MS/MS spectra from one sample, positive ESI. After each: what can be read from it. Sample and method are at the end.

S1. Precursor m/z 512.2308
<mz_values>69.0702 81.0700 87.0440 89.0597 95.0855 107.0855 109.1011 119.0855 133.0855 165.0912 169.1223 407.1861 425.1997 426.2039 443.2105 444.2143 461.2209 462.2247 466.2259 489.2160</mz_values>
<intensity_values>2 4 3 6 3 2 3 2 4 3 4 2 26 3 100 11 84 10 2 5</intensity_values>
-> Formula candidates: C25H38NO8S+ (score 0.64, explains 96%). The first would be C25H37NO8S as [M+H]+. Under C25H38NO8S+: main product ions: 443.2105 C22H35O7S+, 425.1997 C22H33O6S+, 169.1223 C10H17O2+, 89.0597 C4H9O2+, 81.0700 C6H9+. RT 5.1 min.

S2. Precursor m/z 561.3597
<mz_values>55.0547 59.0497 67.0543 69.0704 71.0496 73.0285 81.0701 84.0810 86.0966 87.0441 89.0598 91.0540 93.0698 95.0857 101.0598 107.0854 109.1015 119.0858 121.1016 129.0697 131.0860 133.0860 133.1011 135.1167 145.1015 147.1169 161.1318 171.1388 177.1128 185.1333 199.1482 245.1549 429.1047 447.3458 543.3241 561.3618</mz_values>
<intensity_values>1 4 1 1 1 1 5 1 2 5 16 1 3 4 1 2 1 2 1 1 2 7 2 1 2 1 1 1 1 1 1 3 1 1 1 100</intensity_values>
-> Small ions: 171.1388 C10H19O2+, 161.1318 C12H17+, 147.1169 C11H15+, 145.1015 C11H13+, 135.1167 C10H15+, 131.0860 C10H11+, 129.0697 C10H9+, 121.1016 C9H13+, 119.0858 C9H11+, 109.1015 C8H13+, 107.0854 C8H11+, 101.0598 C5H9O2+, 95.0857 C7H11+, 93.0698 C7H9+, 91.0540 C7H7+, 89.0598 C4H9O2+, 87.0441 C4H7O2+, 86.0966 C5H12N+, 84.0810 C5H10N+, 81.0701 C6H9+, 73.0285 C3H5O2+, 71.0496 C4H7O+, 69.0704 C5H9+, 67.0543 C5H7+, 59.0497 C3H7O+, 55.0547 C4H7+. RT 5.0 min.

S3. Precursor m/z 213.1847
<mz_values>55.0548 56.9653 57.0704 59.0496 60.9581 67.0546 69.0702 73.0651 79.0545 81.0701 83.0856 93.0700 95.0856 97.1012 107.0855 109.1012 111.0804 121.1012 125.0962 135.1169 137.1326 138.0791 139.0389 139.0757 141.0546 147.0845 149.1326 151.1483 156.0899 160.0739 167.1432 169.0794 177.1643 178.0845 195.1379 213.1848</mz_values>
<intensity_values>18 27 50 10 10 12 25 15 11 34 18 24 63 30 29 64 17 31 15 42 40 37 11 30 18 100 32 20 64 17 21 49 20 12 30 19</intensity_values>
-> Ion formula C13H25O2+; adduct and structure open. (p = 0.98). RT 5.1 min.
Assigned peaks: 55.0548 C4H7+; 57.0704 C4H9+; 59.0496 C3H7O+; 67.0546 C5H7+; 69.0702 C5H9+; 73.0651 C4H9O+; 79.0545 C6H7+; 81.0701 C6H9+; 83.0856 C6H11+; 93.0700 C7H9+; 95.0856 C7H11+; 97.1012 C7H13+; 107.0855 C8H11+; 109.1012 C8H13+; 111.0804 C7H11O+; 125.0962 C8H13O+; 135.1169 C10H15+; 137.1326 C10H17+; 149.1326 C11H17+; 151.1483 C11H19+; 167.1432 C11H19O+; 177.1643 C13H21+; 213.1848 C13H25O2+ (precursor)

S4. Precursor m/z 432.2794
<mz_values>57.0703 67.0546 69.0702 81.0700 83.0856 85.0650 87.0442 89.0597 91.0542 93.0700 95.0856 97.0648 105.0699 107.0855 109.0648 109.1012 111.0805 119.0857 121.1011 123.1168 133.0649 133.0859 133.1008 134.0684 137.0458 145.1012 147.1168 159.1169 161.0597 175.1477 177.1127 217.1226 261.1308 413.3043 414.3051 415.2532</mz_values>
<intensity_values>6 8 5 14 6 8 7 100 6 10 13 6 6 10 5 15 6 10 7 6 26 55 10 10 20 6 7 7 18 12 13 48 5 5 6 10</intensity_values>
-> Tentatively Nonaethylene glycol, OCCOCCOCCOCCOCCOCCOCCOCCOCCO (C18H38O10, [M+NH4]+). A better scan would help confirm this. (p = 0.60). RT 5.1 min.
Possible structures for C18H38O10 [M+NH4]+ (probability): Nonaethylene glycol, OCCOCCOCCOCCOCCOCCOCCOCCOCCO 0.60; not listed 0.40
Assigned peaks: 57.0703 C4H9+; 67.0546 C5H7+; 69.0702 C5H9+; 81.0700 C6H9+; 83.0856 C6H11+; 85.0650 C5H9O+; 87.0442 C4H7O2+; 89.0597 C4H9O2+; 91.0542 C7H7+; 93.0700 C7H9+; 95.0856 C7H11+; 97.0648 C6H9O+; 105.0699 C8H9+; 107.0855 C8H11+; 109.0648 C7H9O+; 109.1012 C8H13+; 111.0805 C7H11O+; 119.0857 C9H11+; 121.1011 C9H13+; 123.1168 C9H15+; 133.0649 C9H9O+; 145.1012 C11H13+; 147.1168 C11H15+; 159.1169 C12H15+; 161.0597 C10H9O2+; 175.1477 C13H19+; 177.1127 C8H17O4+; 217.1226 C14H17O2+; 415.2532 C18H39O10+

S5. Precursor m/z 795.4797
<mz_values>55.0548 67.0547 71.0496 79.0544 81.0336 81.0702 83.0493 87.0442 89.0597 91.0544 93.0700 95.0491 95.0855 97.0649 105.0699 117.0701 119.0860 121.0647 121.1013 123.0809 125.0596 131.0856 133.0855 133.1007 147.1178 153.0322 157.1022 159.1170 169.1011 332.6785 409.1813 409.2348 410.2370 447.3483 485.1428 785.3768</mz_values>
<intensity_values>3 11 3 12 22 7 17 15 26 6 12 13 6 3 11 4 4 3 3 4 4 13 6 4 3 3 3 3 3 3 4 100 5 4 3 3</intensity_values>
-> Ion formula probably C48H68NaO8+. This ion alone may not settle the call. (p = 0.77). RT 5.1 min.
Assigned peaks: 67.0547 C5H7+; 79.0544 C6H7+; 81.0336 C5H5O+; 81.0702 C6H9+; 83.0493 C5H7O+; 87.0442 C4H7O2+; 91.0544 C7H7+; 93.0700 C7H9+; 95.0491 C6H7O+; 95.0855 C7H11+; 105.0699 C8H9+; 123.0809 C8H11O+; 125.0596 C7H9O2+; 131.0856 C10H11+; 409.2348 C24H34NaO4+; 447.3483 C28H47O4+

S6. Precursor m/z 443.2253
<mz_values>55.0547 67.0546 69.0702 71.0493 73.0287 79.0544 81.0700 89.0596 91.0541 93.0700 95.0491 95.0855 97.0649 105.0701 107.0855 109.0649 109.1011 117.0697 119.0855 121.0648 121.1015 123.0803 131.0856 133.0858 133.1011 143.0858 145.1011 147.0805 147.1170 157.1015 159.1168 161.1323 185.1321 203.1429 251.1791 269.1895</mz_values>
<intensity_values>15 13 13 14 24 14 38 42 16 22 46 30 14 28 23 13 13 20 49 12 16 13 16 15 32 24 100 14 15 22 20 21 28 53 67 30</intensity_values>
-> Ion C22H35O9+, likely [M+H]+ of C22H34O9; structure open. (p = 0.83). RT 5.1 min.
Assigned peaks: 55.0547 C4H7+; 67.0546 C5H7+; 69.0702 C5H9+; 71.0493 C4H7O+; 73.0287 C3H5O2+; 79.0544 C6H7+; 81.0700 C6H9+; 89.0596 C4H9O2+; 91.0541 C7H7+; 93.0700 C7H9+; 95.0491 C6H7O+; 95.0855 C7H11+; 97.0649 C6H9O+; 105.0701 C8H9+; 107.0855 C8H11+; 109.0649 C7H9O+; 109.1011 C8H13+; 117.0697 C9H9+; 119.0855 C9H11+; 121.0648 C8H9O+; 121.1015 C9H13+; 123.0803 C8H11O+; 131.0856 C10H11+; 143.0858 C11H11+; 145.1011 C11H13+; 147.0805 C10H11O+; 147.1170 C11H15+; 157.1015 C12H13+; 159.1168 C12H15+; 161.1323 C12H17+; 185.1321 C14H17+; 203.1429 C14H19O+; 251.1791 C19H23+; 269.1895 C19H25O+

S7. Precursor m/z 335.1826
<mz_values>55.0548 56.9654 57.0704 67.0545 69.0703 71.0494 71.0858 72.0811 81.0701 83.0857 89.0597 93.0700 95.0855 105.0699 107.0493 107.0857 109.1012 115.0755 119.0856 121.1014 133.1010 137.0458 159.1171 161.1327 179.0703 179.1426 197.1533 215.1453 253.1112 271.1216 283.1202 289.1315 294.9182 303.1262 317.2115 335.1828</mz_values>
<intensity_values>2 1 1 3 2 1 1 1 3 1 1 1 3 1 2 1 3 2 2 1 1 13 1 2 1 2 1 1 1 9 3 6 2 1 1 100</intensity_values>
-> Ion formula C17H28NaO5+; adduct and structure open. This ion alone may not settle the call. RT 5.0 min.

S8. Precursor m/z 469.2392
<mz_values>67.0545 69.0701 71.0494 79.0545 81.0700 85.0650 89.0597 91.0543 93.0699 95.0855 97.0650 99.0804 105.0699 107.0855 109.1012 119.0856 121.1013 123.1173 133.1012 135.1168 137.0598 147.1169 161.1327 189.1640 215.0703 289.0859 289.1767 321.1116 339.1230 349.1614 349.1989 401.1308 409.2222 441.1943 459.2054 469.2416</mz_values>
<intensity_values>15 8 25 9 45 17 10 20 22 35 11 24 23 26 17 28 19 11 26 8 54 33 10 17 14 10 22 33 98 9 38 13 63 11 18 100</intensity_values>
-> Ion formula probably C22H38NaO9+. This ion alone may not settle the call. (p = 0.51). RT 5.0 min.
Assigned peaks: 67.0545 C5H7+; 69.0701 C5H9+; 71.0494 C4H7O+; 79.0545 C6H7+; 81.0700 C6H9+; 85.0650 C5H9O+; 89.0597 C4H9O2+; 91.0543 C7H7+; 93.0699 C7H9+; 95.0855 C7H11+; 97.0650 C6H9O+; 99.0804 C6H11O+; 105.0699 C8H9+; 107.0855 C8H11+; 109.1012 C8H13+; 119.0856 C9H11+; 121.1013 C9H13+; 123.1173 C9H15+; 135.1168 C10H15+; 137.0598 C8H9O2+; 147.1169 C11H15+; 161.1327 C12H17+; 189.1640 C14H21+; 215.0703 C13H11O3+; 289.1767 C16H26NaO3+; 349.1614 C17H26NaO6+; 349.1989 C18H30NaO5+; 409.2222 C22H33O7+; 469.2416 C22H38NaO9+ (precursor)

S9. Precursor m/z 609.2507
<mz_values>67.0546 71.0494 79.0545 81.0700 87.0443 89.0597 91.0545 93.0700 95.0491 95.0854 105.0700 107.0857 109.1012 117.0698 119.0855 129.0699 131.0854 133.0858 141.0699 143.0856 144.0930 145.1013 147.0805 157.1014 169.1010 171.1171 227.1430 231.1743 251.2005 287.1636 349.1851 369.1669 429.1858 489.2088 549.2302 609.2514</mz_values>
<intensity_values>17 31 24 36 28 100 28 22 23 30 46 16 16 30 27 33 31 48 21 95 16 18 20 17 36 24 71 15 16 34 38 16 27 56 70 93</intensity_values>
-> Ion C28H42NaO13+, likely [M+Na]+ of C28H42O13; structure open. (p = 0.79). RT 5.0 min.
Assigned peaks: 67.0546 C5H7+; 71.0494 C4H7O+; 79.0545 C6H7+; 81.0700 C6H9+; 87.0443 C4H7O2+; 89.0597 C4H9O2+; 91.0545 C7H7+; 93.0700 C7H9+; 95.0491 C6H7O+; 95.0854 C7H11+; 105.0700 C8H9+; 107.0857 C8H11+; 109.1012 C8H13+; 117.0698 C9H9+; 119.0855 C9H11+; 129.0699 C10H9+; 131.0854 C10H11+; 141.0699 C11H9+; 143.0856 C11H11+; 144.0930 C11H12+•; 145.1013 C11H13+; 147.0805 C10H11O+; 157.1014 C12H13+; 169.1010 C13H13+; 171.1171 C13H15+; 227.1430 C16H19O+; 231.1743 C16H23O+; 251.2005 C16H27O2+; 287.1636 C18H23O3+; 369.1669 C20H26NaO5+; 489.2088 C24H34NaO9+; 549.2302 C26H38NaO11+; 609.2514 C28H42NaO13+ (precursor)

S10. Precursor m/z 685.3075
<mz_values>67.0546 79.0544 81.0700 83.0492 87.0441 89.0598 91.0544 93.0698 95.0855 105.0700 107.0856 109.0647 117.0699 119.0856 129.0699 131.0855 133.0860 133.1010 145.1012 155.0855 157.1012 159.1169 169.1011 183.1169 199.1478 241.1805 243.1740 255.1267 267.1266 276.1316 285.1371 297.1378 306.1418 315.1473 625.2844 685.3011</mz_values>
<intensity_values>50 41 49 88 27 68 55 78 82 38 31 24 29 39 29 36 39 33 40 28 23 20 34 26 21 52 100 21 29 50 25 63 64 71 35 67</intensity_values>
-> Small ions: 169.1011 C13H13+, 159.1169 C12H15+, 157.1012 C12H13+, 155.0855 C12H11+, 145.1012 C11H13+, 131.0855 C10H11+, 129.0699 C10H9+, 119.0856 C9H11+, 117.0699 C9H9+, 107.0856 C8H11+, 105.0700 C8H9+, 95.0855 C7H11+, 93.0698 C7H9+, 91.0544 C7H7+, 89.0598 C4H9O2+, 87.0441 C4H7O2+, 83.0492 C5H7O+, 81.0700 C6H9+, 79.0544 C6H7+, 67.0546 C5H7+. RT 5.1 min.

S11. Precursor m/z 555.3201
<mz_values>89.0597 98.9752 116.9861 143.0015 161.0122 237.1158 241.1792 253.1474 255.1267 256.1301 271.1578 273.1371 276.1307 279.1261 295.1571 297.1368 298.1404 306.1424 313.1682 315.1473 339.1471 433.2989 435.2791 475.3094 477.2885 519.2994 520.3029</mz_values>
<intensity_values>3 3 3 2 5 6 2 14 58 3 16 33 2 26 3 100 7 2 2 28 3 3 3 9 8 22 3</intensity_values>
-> Precursor loses 2 H2O to 519.2994. Formula candidates: C26H53O8P2+ (score 0.26, explains 97%). RT 5.1 min.

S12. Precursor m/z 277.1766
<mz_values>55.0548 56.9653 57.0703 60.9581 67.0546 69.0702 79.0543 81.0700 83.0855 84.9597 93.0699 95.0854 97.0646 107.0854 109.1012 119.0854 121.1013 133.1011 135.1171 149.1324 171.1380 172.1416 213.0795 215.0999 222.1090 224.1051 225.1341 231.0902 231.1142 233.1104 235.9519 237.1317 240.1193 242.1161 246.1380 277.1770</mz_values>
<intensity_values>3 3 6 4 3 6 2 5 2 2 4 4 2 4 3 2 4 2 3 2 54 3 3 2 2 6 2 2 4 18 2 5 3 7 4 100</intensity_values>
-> Ion formula probably C15H26NaO3+. (p = 0.69). RT 5.1 min.
Possible structures for C15H26O3 [M+Na]+ (probability): 6-Acetoxydihydrotheaspirane, CC(=O)OC1(C)CCCC(C)(C)C12CCC(C)O2 0.47; not listed 0.53
Assigned peaks: 55.0548 C4H7+; 57.0703 C4H9+; 67.0546 C5H7+; 69.0702 C5H9+; 81.0700 C6H9+; 93.0699 C7H9+; 95.0854 C7H11+; 107.0854 C8H11+; 109.1012 C8H13+; 119.0854 C9H11+; 121.1013 C9H13+; 135.1171 C10H15+; 171.1380 C10H19O2+; 277.1770 C15H26NaO3+ (precursor)

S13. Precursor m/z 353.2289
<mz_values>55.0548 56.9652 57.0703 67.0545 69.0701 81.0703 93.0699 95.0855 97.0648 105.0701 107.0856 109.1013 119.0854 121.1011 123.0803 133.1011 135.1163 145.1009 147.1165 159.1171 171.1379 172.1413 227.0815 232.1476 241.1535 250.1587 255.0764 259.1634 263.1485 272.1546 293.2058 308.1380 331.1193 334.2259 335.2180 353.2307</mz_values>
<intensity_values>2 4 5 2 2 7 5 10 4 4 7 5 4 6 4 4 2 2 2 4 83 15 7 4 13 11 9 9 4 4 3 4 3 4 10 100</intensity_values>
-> Precursor loses H2O to 335.2180. Small ions: 159.1171 C12H15+, 121.1011 C9H13+, 109.1013 C8H13+, 107.0856 C8H11+, 95.0855 C7H11+, 93.0699 C7H9+, 81.0703 C6H9+, 57.0703 C4H9+. RT 5.1 min.

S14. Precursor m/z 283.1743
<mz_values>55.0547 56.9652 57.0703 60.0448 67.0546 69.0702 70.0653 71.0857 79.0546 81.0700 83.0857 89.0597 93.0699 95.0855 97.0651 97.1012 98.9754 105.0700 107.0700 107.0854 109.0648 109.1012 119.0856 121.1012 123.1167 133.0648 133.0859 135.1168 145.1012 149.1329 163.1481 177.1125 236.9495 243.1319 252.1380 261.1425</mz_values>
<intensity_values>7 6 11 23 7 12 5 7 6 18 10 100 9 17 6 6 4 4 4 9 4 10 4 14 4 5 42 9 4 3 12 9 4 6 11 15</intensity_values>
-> Tentatively Hexaethylene glycol, OCCOCCOCCOCCOCCOCCO (C12H26O7, [M+H]+). (p = 0.58). RT 5.1 min.
Possible structures for C12H26O7 [M+H]+ (probability): Hexaethylene glycol, OCCOCCOCCOCCOCCOCCO 0.58; not listed 0.42
Assigned peaks: 55.0547 C4H7+; 57.0703 C4H9+; 67.0546 C5H7+; 69.0702 C5H9+; 71.0857 C5H11+; 79.0546 C6H7+; 81.0700 C6H9+; 83.0857 C6H11+; 89.0597 C4H9O2+; 93.0699 C7H9+; 95.0855 C7H11+; 97.0651 C6H9O+; 97.1012 C7H13+; 105.0700 C8H9+; 107.0854 C8H11+; 109.0648 C7H9O+; 109.1012 C8H13+; 121.1012 C9H13+; 133.0648 C9H9O+; 135.1168 C10H15+; 177.1125 C8H17O4+

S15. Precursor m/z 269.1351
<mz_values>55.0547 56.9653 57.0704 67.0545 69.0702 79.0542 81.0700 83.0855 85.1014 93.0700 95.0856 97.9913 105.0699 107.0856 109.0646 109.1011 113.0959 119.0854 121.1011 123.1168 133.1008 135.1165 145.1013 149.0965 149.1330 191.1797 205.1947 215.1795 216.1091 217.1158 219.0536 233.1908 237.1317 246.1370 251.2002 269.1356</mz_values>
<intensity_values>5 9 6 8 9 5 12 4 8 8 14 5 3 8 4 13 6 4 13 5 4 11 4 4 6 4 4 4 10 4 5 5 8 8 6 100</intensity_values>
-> Small ions: 145.1013 C11H13+, 123.1168 C9H15+, 119.0854 C9H11+, 109.1011 C8H13+, 107.0856 C8H11+, 105.0699 C8H9+, 95.0856 C7H11+, 93.0700 C7H9+, 85.1014 C6H13+, 83.0855 C6H11+, 81.0700 C6H9+, 79.0542 C6H7+, 69.0702 C5H9+, 67.0545 C5H7+, 57.0704 C4H9+, 55.0547 C4H7+. RT 5.1 min.

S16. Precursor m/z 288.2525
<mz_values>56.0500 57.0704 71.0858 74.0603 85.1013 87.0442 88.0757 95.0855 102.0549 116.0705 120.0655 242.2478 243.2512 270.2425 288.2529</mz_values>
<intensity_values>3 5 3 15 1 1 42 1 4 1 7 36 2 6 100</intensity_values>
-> Ion C16H34NO3+, likely [M+H]+ of C16H33NO3; structure open. Class: Carboxylic acids and derivatives. (p = 0.96). RT 5.1 min.
Possible structures for C16H33NO3 [M+H]+ (probability): 2-[dodecyl(2-hydroxyethyl)amino]acetic acid, CCCCCCCCCCCCN(CCO)CC(=O)O 0.25; not listed 0.75
Assigned peaks: 56.0500 C3H6N+; 57.0704 C4H9+; 71.0858 C5H11+; 74.0603 C3H8NO+; 88.0757 C4H10NO+; 102.0549 C4H8NO2+; 120.0655 C4H10NO3+; 242.2478 C15H32NO+; 270.2425 C16H32NO2+; 288.2529 C16H34NO3+ (precursor)

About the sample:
Source: Homo sapiens
Acquired on: Q Exactive
Study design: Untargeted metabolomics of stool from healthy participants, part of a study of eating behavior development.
Sample: extract: ethanol-water (9:1); method: C18 RP-UHPLC, Q Exactive, positive mode; material: stool; clinical group: healthy
Data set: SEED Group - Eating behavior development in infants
Tags: Metabolomics
